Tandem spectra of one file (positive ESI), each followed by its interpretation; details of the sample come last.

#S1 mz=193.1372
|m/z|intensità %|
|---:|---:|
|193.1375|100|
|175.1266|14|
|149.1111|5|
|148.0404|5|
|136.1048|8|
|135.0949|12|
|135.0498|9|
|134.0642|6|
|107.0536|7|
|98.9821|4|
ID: Precursor loses C3H9N to 134.0642. No confident formula. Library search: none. Elutes at 0.7 min.

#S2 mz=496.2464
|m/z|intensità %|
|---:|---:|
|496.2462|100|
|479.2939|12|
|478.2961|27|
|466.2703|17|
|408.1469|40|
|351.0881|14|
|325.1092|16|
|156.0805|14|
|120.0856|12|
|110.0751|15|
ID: No confident formula. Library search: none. Elutes at 3.6 min.

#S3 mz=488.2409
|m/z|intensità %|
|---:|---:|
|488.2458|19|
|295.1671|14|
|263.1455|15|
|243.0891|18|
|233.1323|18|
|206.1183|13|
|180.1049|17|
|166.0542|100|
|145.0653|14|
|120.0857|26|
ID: No confident formula. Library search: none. Elutes at 3.8 min.

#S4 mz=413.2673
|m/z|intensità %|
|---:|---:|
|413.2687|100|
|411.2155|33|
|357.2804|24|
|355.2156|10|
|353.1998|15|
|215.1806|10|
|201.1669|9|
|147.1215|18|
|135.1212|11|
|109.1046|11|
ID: Tentative composition C24H38NaO4+. Elutes at 6.4 min.

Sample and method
Organism or sample type: Mus musculus
Instrument: impact
Time: day 0 post-infection
Extract: 50% methanol
Material: feces
Infection phase: pre
Treatment: Trypanosoma cruzi infection (CL+Luc)
Method: LC-MS C18 positive ESI, maXis Impact
Latitude and longitude as deposited: 32.84 N, 117.26 W
Health: Chagas disease (infected)
